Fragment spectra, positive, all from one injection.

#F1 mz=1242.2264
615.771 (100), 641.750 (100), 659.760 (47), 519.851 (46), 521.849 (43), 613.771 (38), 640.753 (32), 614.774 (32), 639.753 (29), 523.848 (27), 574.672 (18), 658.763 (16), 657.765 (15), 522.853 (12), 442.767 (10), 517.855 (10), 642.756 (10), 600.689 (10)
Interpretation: Unassigned. Retention time: 56.8 min.

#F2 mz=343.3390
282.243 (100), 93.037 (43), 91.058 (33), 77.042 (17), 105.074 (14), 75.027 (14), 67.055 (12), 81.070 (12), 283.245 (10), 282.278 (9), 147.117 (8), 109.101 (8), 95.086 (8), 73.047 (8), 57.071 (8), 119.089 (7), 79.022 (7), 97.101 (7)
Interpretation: Low-mass fragments fit 109.101 C8H13+, 97.101 C7H13+, 95.086 C7H11+, 81.070 C6H9+, 67.055 C5H7+, 57.071 C4H9+. Retention time: 57.0 min.

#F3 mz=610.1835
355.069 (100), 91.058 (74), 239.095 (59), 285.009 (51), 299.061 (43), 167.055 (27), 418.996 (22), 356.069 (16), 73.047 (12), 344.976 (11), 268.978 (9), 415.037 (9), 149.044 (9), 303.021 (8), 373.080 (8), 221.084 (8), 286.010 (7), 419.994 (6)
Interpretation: Likely siloxane background ion. Retention time: 56.8 min.

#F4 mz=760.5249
146.982 (100, C2H5NaO4P+), 577.459 (61), 86.097 (58, C5H12N+), 83.086 (35, C6H11+), 69.071 (35, C5H9+), 97.102 (30, C7H13+), 701.451 (23, C39H67NaO7P+ (loss of C3H9N)), 111.117 (17, C8H15+), 57.071 (17, C4H9+), 184.073 (16), 555.478 (16), 95.086 (10, C7H11+), 81.070 (10, C6H9+), 578.462 (9), 55.055 (9, C4H7+), 71.086 (9, C5H11+), 67.055 (8, C5H7+), 476.311 (7, C22H48NNaO6P+)
Interpretation: Ion C42H76NNaO7P+, likely [M+Na]+ of C42H76NO7P; structure open. Retention time: 56.9 min.

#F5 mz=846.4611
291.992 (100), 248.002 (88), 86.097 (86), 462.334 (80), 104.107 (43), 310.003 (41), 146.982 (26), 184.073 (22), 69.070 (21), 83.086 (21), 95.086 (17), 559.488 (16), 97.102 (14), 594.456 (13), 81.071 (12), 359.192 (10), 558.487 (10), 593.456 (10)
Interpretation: Low-mass fragments fit 104.107 C5H14NO+, 97.102 C7H13+, 95.086 C7H11+, 86.097 C5H12N+, 83.086 C6H11+, 81.071 C6H9+, 69.070 C5H9+. Retention time: 56.8 min.

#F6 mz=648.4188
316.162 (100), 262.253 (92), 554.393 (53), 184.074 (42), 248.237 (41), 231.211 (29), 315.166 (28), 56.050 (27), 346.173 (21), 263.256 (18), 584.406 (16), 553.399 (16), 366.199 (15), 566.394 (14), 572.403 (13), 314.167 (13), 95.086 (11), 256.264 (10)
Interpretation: Precursor loses CH2O2 + H2O to 584.406. Low-mass fragments fit 95.086 C7H11+. Retention time: 56.8 min.

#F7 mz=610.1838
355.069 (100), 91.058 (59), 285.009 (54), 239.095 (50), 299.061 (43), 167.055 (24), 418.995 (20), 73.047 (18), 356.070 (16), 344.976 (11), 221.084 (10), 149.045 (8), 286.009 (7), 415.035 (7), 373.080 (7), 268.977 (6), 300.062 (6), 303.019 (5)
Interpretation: Likely siloxane background ion. Retention time: 56.9 min.

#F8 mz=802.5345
146.982 (100, C2H5NaO4P+), 86.097 (55, C5H12N+), 619.469 (52, C32H69NaO7P+ (loss of C12H9NO)), 597.487 (12), 620.475 (11), 184.073 (10), 95.086 (8, C7H11+), 81.070 (7, C6H9+), 104.107 (7, C5H14NO+), 498.299 (7), 476.314 (5), 83.086 (3), 489.235 (3), 93.070 (3), 67.055 (3), 69.070 (3), 135.117 (3), 119.086 (3)
Interpretation: Tentative composition C44H78NNaO8P+. Retention time: 56.9 min.

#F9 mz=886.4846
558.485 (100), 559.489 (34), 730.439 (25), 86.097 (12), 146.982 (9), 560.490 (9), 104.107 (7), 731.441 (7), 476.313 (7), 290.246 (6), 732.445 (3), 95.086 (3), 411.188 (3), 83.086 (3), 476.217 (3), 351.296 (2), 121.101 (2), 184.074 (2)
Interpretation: Low-mass fragments fit 104.107 C5H14NO+, 86.097 C5H12N+. Retention time: 56.8 min.

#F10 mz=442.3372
59.050 (100, C3H7O+), 117.091 (35, C6H13O2+), 90.977 (22), 235.169 (12, C15H23O2+), 86.097 (12), 175.133 (8, C9H19O3+), 57.034 (8, C3H5O+), 81.070 (7, C6H9+), 139.015 (7), 69.070 (6, C5H9+), 95.086 (6, C7H11+), 184.074 (5), 57.071 (5, C4H9+), 67.055 (5, C5H7+), 115.076 (4, C6H11O2+), 343.173 (4), 83.086 (3), 101.060 (3)
Interpretation: Likely PPG (7), CC(O)COC(C)COC(C)COC(C)COC(C)COC(C)COC(C)CO or a close isomer (C21H44O8, [M+NH4]+). Retention time: 56.9 min.
Structure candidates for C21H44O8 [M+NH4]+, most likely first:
  PPG (7), CC(O)COC(C)COC(C)COC(C)COC(C)COC(C)COC(C)CO, p=33%
  CC(O)COCC(C)OCC(C)OCC(C)OCC(C)OCC(C)OCC(C)O, p=6%
  not listed, p=61%

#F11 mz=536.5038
262.253 (100, C18H32N+), 280.263 (15), 250.253 (10, C17H32N+), 263.256 (7), 256.263 (3), 95.086 (3), 299.061 (2), 81.071 (2), 67.055 (2), 281.266 (2), 121.101 (2), 82.065 (1), 60.045 (1), 56.050 (1), 135.117 (1), 57.071 (1)
Interpretation: Tentatively the lipid Cer 34:2;O2 (C34H65NO3, [M+H]+). Retention time: 56.8 min.

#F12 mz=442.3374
59.050 (100, C3H7O+), 117.091 (32, C6H13O2+), 90.977 (17), 235.170 (12, C15H23O2+), 86.097 (11), 104.107 (9), 175.133 (9, C9H19O3+), 81.070 (8, C6H9+), 57.034 (7, C3H5O+), 69.070 (6, C5H9+), 139.015 (4), 95.086 (4, C7H11+), 101.060 (4, C5H9O2+), 98.985 (3), 67.055 (3), 343.175 (3), 57.071 (2), 83.086 (2)
Interpretation: Likely PPG (7), CC(O)COC(C)COC(C)COC(C)COC(C)COC(C)COC(C)CO or a close isomer (C21H44O8, [M+NH4]+). Retention time: 57.0 min.
Structure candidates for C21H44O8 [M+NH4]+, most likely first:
  PPG (7), CC(O)COC(C)COC(C)COC(C)COC(C)COC(C)COC(C)CO, p=33%
  CC(O)COCC(C)OCC(C)OCC(C)OCC(C)OCC(C)OCC(C)O, p=6%
  not listed, p=61%

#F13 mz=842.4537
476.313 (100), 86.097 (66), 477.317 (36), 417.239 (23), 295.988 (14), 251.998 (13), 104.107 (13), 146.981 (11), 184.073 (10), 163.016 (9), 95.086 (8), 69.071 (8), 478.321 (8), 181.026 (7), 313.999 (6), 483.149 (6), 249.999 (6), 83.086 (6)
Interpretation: Low-mass fragments fit 104.107 C5H14NO+, 95.086 C7H11+, 86.097 C5H12N+, 83.086 C6H11+, 69.071 C5H9+. Retention time: 56.7 min.

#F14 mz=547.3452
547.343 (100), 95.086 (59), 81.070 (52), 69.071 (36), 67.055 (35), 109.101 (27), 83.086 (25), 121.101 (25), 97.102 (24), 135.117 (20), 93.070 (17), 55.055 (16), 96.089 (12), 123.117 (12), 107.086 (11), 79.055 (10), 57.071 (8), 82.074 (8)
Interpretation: Ranked ion formulas (unconfirmed): C32H51O5S+ (82% of fragment height); C26H52NaO10+ (82% of fragment height). Low-mass fragments fit 135.117 C10H15+, 123.117 C9H15+, 121.101 C9H13+, 109.101 C8H13+, 107.086 C8H11+, 97.102 C7H13+, 95.086 C7H11+, 93.070 C7H9+, 83.086 C6H11+, 81.070 C6H9+, 79.055 C6H7+, 69.071 C5H9+, 67.055 C5H7+, 57.071 C4H9+. Retention time: 56.8 min.

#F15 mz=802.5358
146.982 (100, C2H5NaO4P+), 619.470 (54), 86.097 (45, C5H12N+), 597.488 (16), 620.470 (9), 184.073 (7), 81.070 (6, C6H9+), 95.086 (6, C7H11+), 67.055 (4, C5H7+), 121.101 (4), 498.300 (4), 71.074 (4), 104.107 (4), 489.236 (4), 83.086 (4), 91.055 (3), 109.102 (3), 69.070 (3)
Interpretation: Tentative composition C44H78NNaO8P+. Retention time: 57.0 min.

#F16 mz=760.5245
146.982 (100, C2H5NaO4P+), 86.097 (70, C5H12N+), 577.459 (68), 83.086 (39, C6H11+), 69.071 (36, C5H9+), 97.102 (33, C7H13+), 701.451 (31, C39H67NaO7P+ (loss of C3H9N)), 555.477 (19), 57.071 (17, C4H9+), 111.117 (16, C8H15+), 184.073 (13), 578.462 (12), 95.086 (12, C7H11+), 71.086 (11, C5H11+), 81.070 (11, C6H9+), 55.055 (10, C4H7+), 476.313 (10, C22H48NNaO6P+), 109.102 (8, C8H13+)
Interpretation: Ion C42H76NNaO7P+, likely [M+Na]+ of C42H76NO7P; structure open. Retention time: 56.8 min.

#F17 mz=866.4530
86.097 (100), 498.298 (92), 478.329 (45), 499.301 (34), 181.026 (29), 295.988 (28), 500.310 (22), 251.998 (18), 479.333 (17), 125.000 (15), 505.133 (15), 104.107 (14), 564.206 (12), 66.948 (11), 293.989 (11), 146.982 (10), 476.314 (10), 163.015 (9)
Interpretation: Low-mass fragments fit 104.107 C5H14NO+, 86.097 C5H12N+. Retention time: 56.9 min.

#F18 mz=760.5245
146.982 (100, C2H5NaO4P+), 86.097 (70, C5H12N+), 577.459 (67), 83.086 (40, C6H11+), 69.071 (37, C5H9+), 97.102 (36, C7H13+), 701.450 (24), 57.071 (18, C4H9+), 111.117 (16, C8H15+), 555.476 (15, C35H64NaO3+), 55.055 (13, C4H7+), 71.086 (12, C5H11+), 95.086 (12, C7H11+), 578.462 (10), 184.073 (10), 476.313 (10), 81.070 (9, C6H9+), 67.055 (7, C5H7+)
Interpretation: Ion C42H76NNaO7P+, likely [M+Na]+ of C42H76NO7P; structure open. Likely class: Glycerophospholipids. Retention time: 56.7 min.

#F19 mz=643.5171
500.483 (100, C34H62NO+ (loss of C2H10NO4P)), 262.253 (83, C18H32N+), 312.166 (33), 280.263 (27), 518.493 (27, C34H64NO2+ (loss of C2H8NO3P)), 501.486 (17), 550.396 (16), 95.086 (13, C7H11+), 81.070 (13, C6H9+), 248.237 (11, C17H30N+), 231.210 (9), 67.055 (8, C5H7+), 56.050 (7, C3H6N+), 109.102 (7, C8H13+), 342.176 (7), 83.086 (6, C6H11+), 69.071 (6, C5H9+), 362.203 (6)
Interpretation: [M+H]+ of C36H71N2O5P; a weak lead is CCCCCCCCCC=CCCC=CC(O)C(COP(=O)(O)CCN)NC(=O)CCCCCCCCCCCCCCC or something close to it. Retention time: 57.0 min.
Structure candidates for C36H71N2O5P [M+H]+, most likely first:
  CCCCCCCCCC=CCCC=CC(O)C(COP(=O)(O)CCN)NC(=O)CCCCCCCCCCCCCCC, p=27%
  not listed, p=73%

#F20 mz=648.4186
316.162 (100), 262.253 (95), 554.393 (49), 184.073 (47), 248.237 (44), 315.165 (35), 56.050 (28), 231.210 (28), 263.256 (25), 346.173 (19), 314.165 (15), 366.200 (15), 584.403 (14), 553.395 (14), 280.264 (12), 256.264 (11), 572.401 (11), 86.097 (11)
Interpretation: Precursor loses CH2O2 + H2O to 584.403. Low-mass fragments fit 86.097 C5H12N+. Retention time: 56.9 min.

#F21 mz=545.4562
95.086 (100, C7H11+), 81.070 (89, C6H9+), 67.055 (54, C5H7+), 109.101 (53, C8H13+), 69.070 (43, C5H9+), 97.102 (39, C7H13+), 135.117 (38, C10H15+), 121.101 (37, C9H13+), 83.086 (35, C6H11+), 93.070 (26, C7H9+), 123.117 (23, C9H15+), 107.086 (18, C8H11+), 79.055 (16, C6H7+), 55.055 (15, C4H7+), 149.132 (14, C11H17+), 57.071 (9, C4H9+), 545.456 (9, precursor), 237.221 (9, C16H29O+)
Interpretation: Tentative composition C35H61O4+. Retention time: 56.7 min.

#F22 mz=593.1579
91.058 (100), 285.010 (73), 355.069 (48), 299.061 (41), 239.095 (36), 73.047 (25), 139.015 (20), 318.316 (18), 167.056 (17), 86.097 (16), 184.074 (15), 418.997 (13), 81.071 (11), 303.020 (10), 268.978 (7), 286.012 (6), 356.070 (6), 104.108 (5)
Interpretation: Likely siloxane background ion. Retention time: 57.0 min.

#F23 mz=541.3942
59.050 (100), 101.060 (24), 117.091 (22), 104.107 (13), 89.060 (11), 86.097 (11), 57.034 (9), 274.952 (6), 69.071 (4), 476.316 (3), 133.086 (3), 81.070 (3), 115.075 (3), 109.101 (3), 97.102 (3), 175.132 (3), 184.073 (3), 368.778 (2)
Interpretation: Low-mass fragments fit 117.091 C6H13O2+, 104.107 C5H14NO+, 101.060 C5H9O2+, 89.060 C4H9O2+, 86.097 C5H12N+, 59.050 C3H7O+, 57.034 C3H5O+. Retention time: 56.9 min.

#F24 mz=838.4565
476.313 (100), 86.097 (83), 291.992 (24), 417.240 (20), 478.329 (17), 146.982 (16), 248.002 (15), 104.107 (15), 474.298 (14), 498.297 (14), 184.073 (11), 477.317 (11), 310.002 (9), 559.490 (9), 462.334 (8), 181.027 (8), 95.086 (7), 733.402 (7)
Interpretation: Low-mass fragments fit 104.107 C5H14NO+, 95.086 C7H11+, 86.097 C5H12N+. Retention time: 57.0 min.

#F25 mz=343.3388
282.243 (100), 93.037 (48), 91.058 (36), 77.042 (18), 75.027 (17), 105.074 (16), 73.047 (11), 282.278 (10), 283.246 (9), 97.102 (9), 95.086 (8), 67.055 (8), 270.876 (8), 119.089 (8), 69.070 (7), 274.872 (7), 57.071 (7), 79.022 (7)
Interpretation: Low-mass fragments fit 97.102 C7H13+, 95.086 C7H11+, 69.070 C5H9+, 67.055 C5H7+. Retention time: 56.9 min.

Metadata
Sample origin: Bathymodiolus childressi
MS platform: Q Exactive
Study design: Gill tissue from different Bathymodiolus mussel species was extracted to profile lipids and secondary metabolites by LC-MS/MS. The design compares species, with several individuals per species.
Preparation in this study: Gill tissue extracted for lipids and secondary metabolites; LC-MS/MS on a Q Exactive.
Material: gill tissue
Dataset: Bathymodiolus comp
MassIVE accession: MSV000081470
